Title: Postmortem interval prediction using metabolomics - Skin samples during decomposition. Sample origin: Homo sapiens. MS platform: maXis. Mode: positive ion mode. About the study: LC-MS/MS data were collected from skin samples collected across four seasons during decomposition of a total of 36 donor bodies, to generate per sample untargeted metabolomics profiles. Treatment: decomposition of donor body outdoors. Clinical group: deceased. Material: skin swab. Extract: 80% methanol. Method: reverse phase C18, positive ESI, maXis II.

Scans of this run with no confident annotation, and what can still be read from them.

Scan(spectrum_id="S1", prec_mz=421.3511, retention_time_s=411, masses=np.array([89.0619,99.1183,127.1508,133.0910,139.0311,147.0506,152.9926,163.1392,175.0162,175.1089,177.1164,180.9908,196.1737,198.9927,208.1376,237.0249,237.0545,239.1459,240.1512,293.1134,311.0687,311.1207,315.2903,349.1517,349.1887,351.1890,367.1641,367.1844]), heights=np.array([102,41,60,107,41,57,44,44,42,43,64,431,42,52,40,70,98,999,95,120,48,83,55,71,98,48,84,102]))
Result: Best ion formula, uncertain: C23H49O6+. Some main peaks are unassigned, so the spectrum may be mixed.

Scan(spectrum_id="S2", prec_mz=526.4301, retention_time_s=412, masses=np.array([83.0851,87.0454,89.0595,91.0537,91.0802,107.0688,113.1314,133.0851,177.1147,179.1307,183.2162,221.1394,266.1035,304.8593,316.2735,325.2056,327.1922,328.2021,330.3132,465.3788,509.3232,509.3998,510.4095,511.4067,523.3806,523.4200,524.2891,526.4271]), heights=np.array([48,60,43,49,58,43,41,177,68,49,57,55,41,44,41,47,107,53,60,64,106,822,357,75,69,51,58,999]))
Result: C27H60NO8+; most likely C27H56O8 as [M+NH4]+. No structure assigned. Class: Organooxygen compounds. This scan alone may not settle the call. Estimated probability 0.85.
Candidates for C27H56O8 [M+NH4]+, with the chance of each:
CCCCCCCCCCCCCOCCOCCOCCOCCOCCOCCOCCO: 18%
CC(C)CCCCCCCCCCOCCOCCOCCOCCOCCOCCOCCO: 13%
something else: 69%
Assigned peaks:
83.0851 C6H11+
87.0454 C4H7O2+
91.0537 C7H7+
107.0688 C4H11O3+
113.1314 C8H17+
465.3788 C25H53O7+
509.3998 C27H57O8+
526.4271 C27H60NO8+ precursor

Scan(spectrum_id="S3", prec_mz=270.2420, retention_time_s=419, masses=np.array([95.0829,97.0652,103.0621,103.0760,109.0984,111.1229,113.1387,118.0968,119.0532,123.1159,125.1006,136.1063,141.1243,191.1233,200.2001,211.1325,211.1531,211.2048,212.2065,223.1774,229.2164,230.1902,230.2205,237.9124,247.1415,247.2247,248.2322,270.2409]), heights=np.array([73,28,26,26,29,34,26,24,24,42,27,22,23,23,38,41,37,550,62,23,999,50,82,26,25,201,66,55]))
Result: Best ion formula, uncertain: C16H32NO2+. Estimated probability 0.84.
Assigned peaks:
123.1159 C9H15+
211.2048 C14H27O+
229.2164 C14H29O2+
270.2409 C16H32NO2+ precursor

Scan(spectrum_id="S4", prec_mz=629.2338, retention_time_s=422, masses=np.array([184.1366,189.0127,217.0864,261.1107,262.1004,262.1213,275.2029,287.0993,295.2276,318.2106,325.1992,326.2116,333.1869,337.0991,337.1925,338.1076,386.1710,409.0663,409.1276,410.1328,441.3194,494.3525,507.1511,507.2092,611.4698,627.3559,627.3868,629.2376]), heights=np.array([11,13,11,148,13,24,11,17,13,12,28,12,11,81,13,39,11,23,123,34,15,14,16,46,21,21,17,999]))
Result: Best ion formula, uncertain: C36H37O10+. Another ion of the same compound would help confirm this. Estimated probability 0.88.
Assigned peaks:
217.0864 C13H13O3+
261.1107 C15H17O4+
275.2029 C18H27O2+
287.0993 C9H19O10+
333.1869 C23H25O2+
337.1925 C26H25+
409.1276 C23H21O7+
629.2376 C36H37O10+ precursor

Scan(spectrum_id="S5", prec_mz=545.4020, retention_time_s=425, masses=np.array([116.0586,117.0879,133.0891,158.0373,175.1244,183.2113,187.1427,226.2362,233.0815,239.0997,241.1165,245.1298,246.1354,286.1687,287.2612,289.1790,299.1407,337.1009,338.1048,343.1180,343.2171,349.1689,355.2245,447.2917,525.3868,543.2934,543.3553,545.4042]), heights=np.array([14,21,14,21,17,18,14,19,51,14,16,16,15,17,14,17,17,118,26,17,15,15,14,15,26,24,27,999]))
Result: Best ion formula, uncertain: C28H58NaO8+. Another ion of the same compound would help confirm this.

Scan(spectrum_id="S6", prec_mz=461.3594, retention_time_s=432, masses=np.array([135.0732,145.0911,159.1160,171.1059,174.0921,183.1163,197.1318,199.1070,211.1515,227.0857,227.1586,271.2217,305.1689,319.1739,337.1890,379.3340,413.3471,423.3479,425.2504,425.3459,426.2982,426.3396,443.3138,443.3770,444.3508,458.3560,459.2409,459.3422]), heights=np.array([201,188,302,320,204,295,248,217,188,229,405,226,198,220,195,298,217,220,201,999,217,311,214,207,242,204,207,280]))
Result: Best ion formula, uncertain: C29H49O4+. This scan alone may not settle the call. Some main peaks are unassigned, so the spectrum may be mixed.

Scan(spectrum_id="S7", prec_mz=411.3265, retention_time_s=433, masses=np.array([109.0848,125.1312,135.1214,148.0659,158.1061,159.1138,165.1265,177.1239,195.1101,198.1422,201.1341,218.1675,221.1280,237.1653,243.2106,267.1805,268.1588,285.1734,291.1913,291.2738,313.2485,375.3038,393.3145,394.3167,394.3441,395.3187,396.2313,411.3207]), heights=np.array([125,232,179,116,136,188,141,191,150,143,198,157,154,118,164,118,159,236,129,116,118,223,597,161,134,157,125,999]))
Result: Neutral losses: H2O to 393.3145, 2 H2O to 375.3038. Fragments with one fitting formula: 125.1312 C9H17+.

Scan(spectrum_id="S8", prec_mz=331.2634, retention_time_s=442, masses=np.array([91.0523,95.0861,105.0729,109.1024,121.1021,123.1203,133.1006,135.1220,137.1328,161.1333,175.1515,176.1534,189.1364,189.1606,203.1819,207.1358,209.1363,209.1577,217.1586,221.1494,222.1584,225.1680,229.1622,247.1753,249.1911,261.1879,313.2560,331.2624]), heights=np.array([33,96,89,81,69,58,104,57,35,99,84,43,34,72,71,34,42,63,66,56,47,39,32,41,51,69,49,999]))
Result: Composition C22H35O2+; not identified further.

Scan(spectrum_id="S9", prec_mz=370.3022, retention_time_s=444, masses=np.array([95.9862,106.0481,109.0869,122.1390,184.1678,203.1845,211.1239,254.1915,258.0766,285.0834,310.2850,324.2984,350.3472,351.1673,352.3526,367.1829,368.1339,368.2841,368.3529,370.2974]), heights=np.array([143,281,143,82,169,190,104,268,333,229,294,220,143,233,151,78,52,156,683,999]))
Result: Neutral losses: CH2O2 to 324.2984, C2H4O2 to 310.2850. Fragments with one fitting formula: 106.0481 C3H8NO3+.

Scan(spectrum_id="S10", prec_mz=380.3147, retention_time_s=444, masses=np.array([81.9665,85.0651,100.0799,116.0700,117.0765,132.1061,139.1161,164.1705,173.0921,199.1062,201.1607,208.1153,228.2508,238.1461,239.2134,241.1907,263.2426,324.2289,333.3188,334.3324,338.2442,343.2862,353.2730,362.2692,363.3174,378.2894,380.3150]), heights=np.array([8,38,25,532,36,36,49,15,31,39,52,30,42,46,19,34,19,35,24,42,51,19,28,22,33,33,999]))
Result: Best ion formula, uncertain: C23H42NO3+. Estimated probability 0.61.
Assigned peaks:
85.0651 C5H9O+
116.0700 C5H10NO2+
238.1461 C13H20NO3+
380.3150 C23H42NO3+ precursor

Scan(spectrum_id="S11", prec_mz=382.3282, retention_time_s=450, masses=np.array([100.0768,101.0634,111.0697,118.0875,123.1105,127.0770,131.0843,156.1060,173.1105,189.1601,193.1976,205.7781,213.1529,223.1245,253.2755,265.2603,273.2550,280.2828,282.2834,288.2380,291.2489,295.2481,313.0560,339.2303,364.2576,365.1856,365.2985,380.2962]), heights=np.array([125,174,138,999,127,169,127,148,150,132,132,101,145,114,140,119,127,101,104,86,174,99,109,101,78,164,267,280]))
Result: Composition C23H44NO3+; not identified further. This scan alone may not settle the call.

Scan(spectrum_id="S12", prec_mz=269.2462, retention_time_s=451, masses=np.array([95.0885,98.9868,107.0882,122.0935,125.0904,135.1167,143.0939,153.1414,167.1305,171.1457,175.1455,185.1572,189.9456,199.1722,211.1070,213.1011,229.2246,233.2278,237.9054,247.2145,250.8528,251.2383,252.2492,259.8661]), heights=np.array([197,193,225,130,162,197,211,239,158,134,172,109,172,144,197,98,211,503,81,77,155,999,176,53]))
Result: Composition C17H33O2+; not identified further. Some main peaks are unassigned, so the spectrum may be mixed.

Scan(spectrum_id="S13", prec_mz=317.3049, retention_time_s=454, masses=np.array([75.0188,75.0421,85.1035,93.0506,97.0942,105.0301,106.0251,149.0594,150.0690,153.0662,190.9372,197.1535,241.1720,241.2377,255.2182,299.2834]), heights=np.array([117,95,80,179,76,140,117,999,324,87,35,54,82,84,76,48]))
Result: Composition C19H41O3+; not identified further. This scan alone may not settle the call.

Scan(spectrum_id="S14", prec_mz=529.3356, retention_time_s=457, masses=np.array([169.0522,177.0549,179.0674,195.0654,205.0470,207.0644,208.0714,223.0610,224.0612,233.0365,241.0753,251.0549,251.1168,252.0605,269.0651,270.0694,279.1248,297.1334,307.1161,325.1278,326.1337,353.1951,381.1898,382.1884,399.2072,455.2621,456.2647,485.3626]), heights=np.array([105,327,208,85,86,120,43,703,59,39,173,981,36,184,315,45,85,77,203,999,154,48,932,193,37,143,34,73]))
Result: Best ion formula, uncertain: C28H49O9+.

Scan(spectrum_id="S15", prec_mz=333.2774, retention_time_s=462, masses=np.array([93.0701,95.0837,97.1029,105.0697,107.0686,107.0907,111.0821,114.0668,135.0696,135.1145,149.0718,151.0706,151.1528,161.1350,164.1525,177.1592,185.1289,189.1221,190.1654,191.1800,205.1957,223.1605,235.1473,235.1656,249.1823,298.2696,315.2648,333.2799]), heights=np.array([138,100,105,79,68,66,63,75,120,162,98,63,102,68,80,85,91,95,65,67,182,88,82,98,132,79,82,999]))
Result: Best ion formula, uncertain: C22H37O2+. This scan alone may not settle the call.

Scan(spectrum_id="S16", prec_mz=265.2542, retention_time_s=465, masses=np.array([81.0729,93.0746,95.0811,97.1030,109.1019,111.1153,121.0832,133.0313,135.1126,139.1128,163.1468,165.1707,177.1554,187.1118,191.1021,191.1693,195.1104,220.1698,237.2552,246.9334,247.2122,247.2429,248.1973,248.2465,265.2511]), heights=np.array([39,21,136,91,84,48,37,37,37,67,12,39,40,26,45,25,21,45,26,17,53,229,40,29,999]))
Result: Best ion formula, uncertain: C18H33O+.

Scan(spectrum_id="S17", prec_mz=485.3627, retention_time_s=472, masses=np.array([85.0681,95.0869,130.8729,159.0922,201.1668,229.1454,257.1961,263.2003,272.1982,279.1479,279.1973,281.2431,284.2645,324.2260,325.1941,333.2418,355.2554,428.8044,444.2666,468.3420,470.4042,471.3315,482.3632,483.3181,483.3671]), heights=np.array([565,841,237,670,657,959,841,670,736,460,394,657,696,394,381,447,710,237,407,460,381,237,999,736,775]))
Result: Best ion formula, uncertain: C29H50NaO4+. Another ion of the same compound would help confirm this.

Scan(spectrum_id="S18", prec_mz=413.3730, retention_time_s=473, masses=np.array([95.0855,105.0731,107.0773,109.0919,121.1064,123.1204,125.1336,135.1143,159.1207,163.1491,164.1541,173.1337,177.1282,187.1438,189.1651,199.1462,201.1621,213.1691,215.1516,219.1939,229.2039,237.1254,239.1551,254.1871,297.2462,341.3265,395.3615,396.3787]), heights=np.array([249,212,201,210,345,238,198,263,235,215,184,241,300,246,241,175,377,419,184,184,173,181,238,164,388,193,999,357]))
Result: Composition C29H49O+; not identified further. This scan alone may not settle the call.

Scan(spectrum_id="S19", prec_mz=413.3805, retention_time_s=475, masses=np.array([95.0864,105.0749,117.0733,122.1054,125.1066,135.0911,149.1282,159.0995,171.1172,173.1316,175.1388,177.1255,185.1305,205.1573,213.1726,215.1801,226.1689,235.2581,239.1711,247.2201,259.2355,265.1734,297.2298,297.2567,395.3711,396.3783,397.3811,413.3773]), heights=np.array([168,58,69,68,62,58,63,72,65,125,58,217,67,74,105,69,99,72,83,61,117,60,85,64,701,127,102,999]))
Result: Composition C29H49O+; not identified further. This scan alone may not settle the call. Estimated probability 0.94.
Candidates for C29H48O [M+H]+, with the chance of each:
24-Methylenelophenol, C=C(CCC(C)C1CCC2C3=CCC4C(C)C(O)CCC4(C)C3CCC21C)C(C)C: 16%
C=CCC(C)CCCC(C)C1CCC2C3=C(CCC21C)C1(C)CCC(O)CC1CC3: 7%
4,4-dimethyl-8,14-cholestadien-3beta-ol, CC(C)CCCC(C)C1CC=C2C3=C(CCC21C)C1(C)CCC(O)C(C)(C)C1CC3: 6%
something else: 71%
Assigned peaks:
95.0864 C7H11+
171.1172 C13H15+
173.1316 C13H17+
177.1255 C12H17O+
205.1573 C14H21O+
215.1801 C16H23+
297.2567 C22H33+
395.3711 C29H47+
413.3773 C29H49O+ precursor
